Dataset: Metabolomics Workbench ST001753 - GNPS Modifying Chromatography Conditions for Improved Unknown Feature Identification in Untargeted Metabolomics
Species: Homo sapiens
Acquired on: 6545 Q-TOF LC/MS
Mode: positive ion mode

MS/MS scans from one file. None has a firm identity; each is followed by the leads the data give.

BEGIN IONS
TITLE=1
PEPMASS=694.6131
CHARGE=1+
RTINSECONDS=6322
71.0857 58 C5H11+
90.9776 48
95.0848 65 C7H11+
175.1499 45
233.2237 54
243.2099 54 C18H27+
277.2149 109 C18H29O2+
295.2251 241 C18H31O3+
369.3510 999 C27H45+
370.3504 80
END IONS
Ion C46H80NO3+, likely [M+NH4]+ of C46H76O3; structure open. Class: Steroids and steroid derivatives. Estimated probability 0.78.

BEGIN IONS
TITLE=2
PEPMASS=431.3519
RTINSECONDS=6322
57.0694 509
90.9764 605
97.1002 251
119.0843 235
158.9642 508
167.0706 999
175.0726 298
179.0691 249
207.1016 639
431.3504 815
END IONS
Fragments with one fitting formula: 57.0694 C4H9+.

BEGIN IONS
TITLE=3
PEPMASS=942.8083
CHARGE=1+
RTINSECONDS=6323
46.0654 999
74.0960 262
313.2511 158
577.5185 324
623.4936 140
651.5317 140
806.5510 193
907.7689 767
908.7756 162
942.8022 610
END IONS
Losses from the precursor: H2O + NH3 to 907.7689. Fragments with one fitting formula: 74.0960 C4H12N+, 46.0654 C2H8N+.

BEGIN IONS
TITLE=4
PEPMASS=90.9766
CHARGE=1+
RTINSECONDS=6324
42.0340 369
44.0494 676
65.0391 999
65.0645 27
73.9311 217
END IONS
No confident match or formula.

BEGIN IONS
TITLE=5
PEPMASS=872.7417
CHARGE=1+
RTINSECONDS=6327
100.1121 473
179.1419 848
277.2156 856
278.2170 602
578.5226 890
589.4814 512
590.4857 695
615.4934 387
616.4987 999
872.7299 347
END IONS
Fragments with one fitting formula: 100.1121 C6H14N+.

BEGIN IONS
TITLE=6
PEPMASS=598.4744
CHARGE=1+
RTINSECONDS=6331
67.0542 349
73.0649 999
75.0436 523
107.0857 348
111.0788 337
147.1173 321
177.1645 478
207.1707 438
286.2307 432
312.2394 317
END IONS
Fragments with one fitting formula: 107.0857 C8H11+, 75.0436 C3H7O2+, 73.0649 C4H9O+, 67.0542 C5H7+.

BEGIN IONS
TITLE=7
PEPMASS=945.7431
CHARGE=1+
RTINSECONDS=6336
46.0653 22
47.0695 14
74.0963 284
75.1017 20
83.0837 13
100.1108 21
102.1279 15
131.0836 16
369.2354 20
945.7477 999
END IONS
Fragments with one fitting formula: 102.1279 C6H16N+, 74.0963 C4H12N+, 46.0653 C2H8N+.

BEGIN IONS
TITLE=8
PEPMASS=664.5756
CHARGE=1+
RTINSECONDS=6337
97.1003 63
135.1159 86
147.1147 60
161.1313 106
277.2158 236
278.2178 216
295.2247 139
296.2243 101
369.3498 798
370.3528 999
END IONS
Fragments with one fitting formula: 135.1159 C10H15+, 97.1003 C7H13+.
